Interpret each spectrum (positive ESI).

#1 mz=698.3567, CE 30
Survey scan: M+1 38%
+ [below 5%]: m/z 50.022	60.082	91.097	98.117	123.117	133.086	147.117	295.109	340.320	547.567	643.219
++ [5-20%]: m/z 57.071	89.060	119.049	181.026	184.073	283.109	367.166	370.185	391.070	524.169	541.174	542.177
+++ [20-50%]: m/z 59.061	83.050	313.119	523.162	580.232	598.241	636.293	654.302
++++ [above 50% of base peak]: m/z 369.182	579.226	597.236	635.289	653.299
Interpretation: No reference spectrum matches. Formula: undetermined. Precursor loses C2H7N to 653.299. By mass alone: 89.060 C4H9O2+, 83.050 C5H7O+. RT 11.4 min.

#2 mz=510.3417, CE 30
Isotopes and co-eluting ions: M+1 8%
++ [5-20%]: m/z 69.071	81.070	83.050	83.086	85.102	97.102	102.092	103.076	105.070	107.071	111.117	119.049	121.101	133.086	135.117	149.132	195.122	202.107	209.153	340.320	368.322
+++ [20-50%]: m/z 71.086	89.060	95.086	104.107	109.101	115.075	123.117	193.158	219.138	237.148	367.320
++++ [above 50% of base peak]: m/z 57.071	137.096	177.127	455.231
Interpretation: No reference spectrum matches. Formula: undetermined. By mass alone: 149.132 C11H17+, 135.117 C10H15+, 133.086 C6H13O3+, 121.101 C9H13+, 115.075 C6H11O2+, 111.117 C8H15+, 109.101 C8H13+, 107.071 C4H11O3+, 105.070 C8H9+, 104.107 C5H14NO+, 103.076 C5H11O2+, 102.092 C5H12NO+, 97.102 C7H13+, 95.086 C7H11+, 89.060 C4H9O2+, 85.102 C6H13+, 83.086 C6H11+, 83.050 C5H7O+, 81.070 C6H9+, 71.086 C5H11+, 69.071 C5H9+. Possible markers: 104.107 (choline), 89.060 (polyethylene glycol unit). RT 11.4 min.

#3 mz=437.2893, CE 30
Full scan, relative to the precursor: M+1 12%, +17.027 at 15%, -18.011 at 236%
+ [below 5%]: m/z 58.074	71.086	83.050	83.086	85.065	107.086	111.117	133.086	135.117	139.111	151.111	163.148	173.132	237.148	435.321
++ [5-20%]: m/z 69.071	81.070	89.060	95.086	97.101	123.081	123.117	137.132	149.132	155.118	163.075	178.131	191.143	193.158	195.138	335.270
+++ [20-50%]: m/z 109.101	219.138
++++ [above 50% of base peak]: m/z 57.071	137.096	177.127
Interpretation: Ion formula probably C25H41O6+. Confidence 0.57. RT 11.4 min.
Peak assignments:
57.071 C4H9+
69.071 C5H9+
71.086 C5H11+
81.070 C6H9+
83.086 C6H11+
85.065 C5H9O+
95.086 C7H11+
97.101 C7H13+
107.086 C8H11+
109.101 C8H13+
123.081 C8H11O+
135.117 C10H15+
137.096 C9H13O+
137.132 C10H17+
149.132 C11H17+
163.075 C10H11O2+
173.132 C13H17+
177.127 C12H17O+
191.143 C13H19O+
193.158 C13H21O+
195.138 C12H19O2+
219.138 C14H19O2+

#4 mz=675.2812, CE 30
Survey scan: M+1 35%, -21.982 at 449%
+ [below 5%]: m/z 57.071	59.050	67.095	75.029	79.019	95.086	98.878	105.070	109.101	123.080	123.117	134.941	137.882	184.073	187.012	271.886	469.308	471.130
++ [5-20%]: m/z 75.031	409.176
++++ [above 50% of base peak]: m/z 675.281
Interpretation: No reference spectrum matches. Formula: undetermined. By mass alone: 109.101 C8H13+, 105.070 C8H9+, 95.086 C7H11+. RT 11.5 min.

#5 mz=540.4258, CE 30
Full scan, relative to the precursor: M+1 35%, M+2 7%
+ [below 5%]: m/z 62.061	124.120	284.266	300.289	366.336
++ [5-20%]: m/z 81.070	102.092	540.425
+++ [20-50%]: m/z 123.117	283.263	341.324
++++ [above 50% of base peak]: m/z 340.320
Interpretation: Ion formula C31H58NO6+; adduct and structure open. RT 11.4 min.

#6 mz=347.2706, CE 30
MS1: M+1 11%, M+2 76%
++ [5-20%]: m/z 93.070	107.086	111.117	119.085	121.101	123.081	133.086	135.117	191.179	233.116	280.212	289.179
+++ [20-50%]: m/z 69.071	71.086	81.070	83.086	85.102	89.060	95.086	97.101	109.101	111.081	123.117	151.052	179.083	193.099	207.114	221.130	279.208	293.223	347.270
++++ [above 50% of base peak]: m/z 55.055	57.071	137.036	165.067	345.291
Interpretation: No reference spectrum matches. Formula: undetermined. Precursor loses C5H8 to 279.208. By mass alone: 135.117 C10H15+, 133.086 C6H13O3+, 123.081 C8H11O+, 121.101 C9H13+, 119.085 C9H11+, 111.117 C8H15+, 111.081 C7H11O+, 109.101 C8H13+, 107.086 C8H11+, 97.101 C7H13+, 95.086 C7H11+, 93.070 C7H9+, 89.060 C4H9O2+, 85.102 C6H13+, 83.086 C6H11+, 81.070 C6H9+, 71.086 C5H11+, 69.071 C5H9+. Possible markers: 89.060 (polyethylene glycol unit). RT 11.4 min.

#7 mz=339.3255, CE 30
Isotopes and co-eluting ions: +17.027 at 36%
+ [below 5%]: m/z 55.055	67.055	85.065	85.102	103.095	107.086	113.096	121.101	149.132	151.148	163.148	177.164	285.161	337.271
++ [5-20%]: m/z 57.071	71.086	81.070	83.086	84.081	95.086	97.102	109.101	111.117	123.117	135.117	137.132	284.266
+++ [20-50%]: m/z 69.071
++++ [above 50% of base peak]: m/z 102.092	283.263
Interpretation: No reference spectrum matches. Formula: undetermined. Precursor loses C4H8 to 283.263. By mass alone: 137.132 C10H17+, 135.117 C10H15+, 111.117 C8H15+, 109.101 C8H13+, 102.092 C5H12NO+, 97.102 C7H13+, 95.086 C7H11+, 84.081 C5H10N+, 83.086 C6H11+, 81.070 C6H9+, 71.086 C5H11+, 69.071 C5H9+. Possible markers: 84.081 (lysine or pipecolate immonium). RT 11.4 min.

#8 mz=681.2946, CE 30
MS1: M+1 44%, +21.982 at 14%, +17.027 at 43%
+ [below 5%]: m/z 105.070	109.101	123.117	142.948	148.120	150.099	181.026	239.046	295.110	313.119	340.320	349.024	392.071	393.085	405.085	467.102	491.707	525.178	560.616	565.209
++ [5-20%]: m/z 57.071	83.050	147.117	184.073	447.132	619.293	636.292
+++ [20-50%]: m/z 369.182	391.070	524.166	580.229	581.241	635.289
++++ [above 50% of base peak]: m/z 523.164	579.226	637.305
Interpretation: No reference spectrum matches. Formula: undetermined. Precursor loses CO2 to 637.305, CH2O2 to 635.289. By mass alone: 147.117 C11H15+, 83.050 C5H7O+. RT 11.4 min.

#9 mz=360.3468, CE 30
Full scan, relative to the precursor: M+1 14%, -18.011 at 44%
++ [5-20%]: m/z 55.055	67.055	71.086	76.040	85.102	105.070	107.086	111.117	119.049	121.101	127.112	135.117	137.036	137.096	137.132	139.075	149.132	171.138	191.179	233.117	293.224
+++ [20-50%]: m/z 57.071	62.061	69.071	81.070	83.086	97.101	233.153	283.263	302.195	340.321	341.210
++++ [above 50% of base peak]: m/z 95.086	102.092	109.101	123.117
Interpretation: Ion formula probably C21H46NO3+. Confidence 0.73. RT 11.4 min.
Structure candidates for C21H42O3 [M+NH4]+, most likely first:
Propylene glycol monostearate, CCCCCCCCCCCCCCCCCC(=O)OCC(C)O (0.23)
none of these (0.77)
Peak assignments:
55.055 C4H7+
57.071 C4H9+
62.061 C2H8NO+
67.055 C5H7+
69.071 C5H9+
71.086 C5H11+
76.040 C2H6NO2+
81.070 C6H9+
83.086 C6H11+
85.102 C6H13+
95.086 C7H11+
97.101 C7H13+
102.092 C5H12NO+
105.070 C8H9+
107.086 C8H11+
109.101 C8H13+
111.117 C8H15+
121.101 C9H13+
127.112 C8H15O+
135.117 C10H15+
137.096 C9H13O+
137.132 C10H17+
149.132 C11H17+
171.138 C10H19O2+
191.179 C14H23+
283.263 C18H35O2+

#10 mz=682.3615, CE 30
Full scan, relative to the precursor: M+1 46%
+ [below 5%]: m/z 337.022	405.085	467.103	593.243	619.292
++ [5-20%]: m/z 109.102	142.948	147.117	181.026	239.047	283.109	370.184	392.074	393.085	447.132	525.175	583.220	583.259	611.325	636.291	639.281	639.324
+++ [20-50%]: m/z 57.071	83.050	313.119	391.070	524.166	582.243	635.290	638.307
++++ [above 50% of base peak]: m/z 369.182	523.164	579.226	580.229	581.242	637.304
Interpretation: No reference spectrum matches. Formula: undetermined. Precursor loses C2H7N to 637.304. By mass alone: 147.117 C11H15+, 109.102 C8H13+, 83.050 C5H7O+. RT 11.5 min.

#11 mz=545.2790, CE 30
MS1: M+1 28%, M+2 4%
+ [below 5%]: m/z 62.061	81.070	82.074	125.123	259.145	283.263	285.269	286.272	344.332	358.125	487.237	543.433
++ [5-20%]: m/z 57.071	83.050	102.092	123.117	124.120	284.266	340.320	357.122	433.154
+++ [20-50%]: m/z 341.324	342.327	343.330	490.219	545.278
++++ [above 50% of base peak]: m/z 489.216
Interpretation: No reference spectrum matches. Formula: undetermined. By mass alone: 102.092 C5H12NO+, 83.050 C5H7O+. RT 11.4 min.

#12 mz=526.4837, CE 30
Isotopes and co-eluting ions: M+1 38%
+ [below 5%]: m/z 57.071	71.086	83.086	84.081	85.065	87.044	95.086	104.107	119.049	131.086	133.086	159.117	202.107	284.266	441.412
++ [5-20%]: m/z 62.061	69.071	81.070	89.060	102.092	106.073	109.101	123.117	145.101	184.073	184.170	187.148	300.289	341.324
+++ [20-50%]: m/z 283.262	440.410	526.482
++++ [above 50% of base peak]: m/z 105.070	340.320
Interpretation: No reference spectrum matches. Formula: undetermined. By mass alone: 145.101 C11H13+, 109.101 C8H13+, 105.070 C8H9+, 102.092 C5H12NO+, 89.060 C4H9O2+, 81.070 C6H9+, 69.071 C5H9+, 62.061 C2H8NO+. RT 11.4 min.

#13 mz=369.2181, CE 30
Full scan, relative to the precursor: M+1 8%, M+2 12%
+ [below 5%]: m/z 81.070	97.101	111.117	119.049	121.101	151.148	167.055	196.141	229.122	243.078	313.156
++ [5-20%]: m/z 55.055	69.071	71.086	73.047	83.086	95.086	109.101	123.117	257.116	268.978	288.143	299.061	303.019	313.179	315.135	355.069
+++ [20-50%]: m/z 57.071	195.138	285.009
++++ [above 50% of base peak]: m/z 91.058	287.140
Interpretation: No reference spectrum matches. Formula: undetermined. By mass alone: 109.101 C8H13+, 95.086 C7H11+, 83.086 C6H11+, 71.086 C5H11+, 69.071 C5H9+. RT 11.4 min.

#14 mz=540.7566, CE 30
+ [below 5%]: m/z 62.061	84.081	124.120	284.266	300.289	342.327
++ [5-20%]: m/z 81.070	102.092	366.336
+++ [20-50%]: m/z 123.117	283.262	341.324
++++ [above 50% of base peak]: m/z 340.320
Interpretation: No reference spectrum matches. Formula: undetermined. By mass alone: 102.092 C5H12NO+, 81.070 C6H9+. The spectrum may be mixed. RT 11.5 min.

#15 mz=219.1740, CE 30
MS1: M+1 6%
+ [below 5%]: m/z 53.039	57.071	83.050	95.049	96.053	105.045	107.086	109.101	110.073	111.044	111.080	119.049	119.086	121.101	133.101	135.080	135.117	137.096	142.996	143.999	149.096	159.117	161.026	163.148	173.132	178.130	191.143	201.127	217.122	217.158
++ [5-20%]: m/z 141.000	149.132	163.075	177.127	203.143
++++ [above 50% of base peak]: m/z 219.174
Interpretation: Ion formula probably C15H23O+. Confidence 0.83. RT 11.4 min.
Structure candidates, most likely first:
C=C1CC2(O)OC3(CC2C(C)C)C(C)CCC13 as [M+H-H2O]+ (0.14)
2,6,6,8-tetramethyltricyclo[5.3.1.01,5]undec-7-en-9-one, CC1=C2CC3(CC1=O)C(C)CCC3C2(C)C as [M+H]+ (0.03)
none of these (0.83)
Peak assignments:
53.039 C4H5+
57.071 C4H9+
83.050 C5H7O+
95.049 C6H7O+
107.086 C8H11+
109.101 C8H13+
111.080 C7H11O+
119.049 C8H7O+
119.086 C9H11+
121.101 C9H13+
133.101 C10H13+
135.080 C9H11O+
135.117 C10H15+
137.096 C9H13O+
149.096 C10H13O+
149.132 C11H17+
159.117 C12H15+
163.148 C12H19+
173.132 C13H17+
177.127 C12H17O+
191.143 C13H19O+
203.143 C14H19O+
219.174 C15H23O+ (precursor)

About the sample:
Source: Cricetulus griseus
MS platform: Thermo Q Exactive Orbitrap
Material: Golgi membrane from CHO cells
Extract: acidified chloroform/methanol (1:2)
This injection: chromatography: Reversed phase; ACQUITY BEH C8 column (2.1 × 100 mm, 1.7 µm); Golgi membrane sample
Data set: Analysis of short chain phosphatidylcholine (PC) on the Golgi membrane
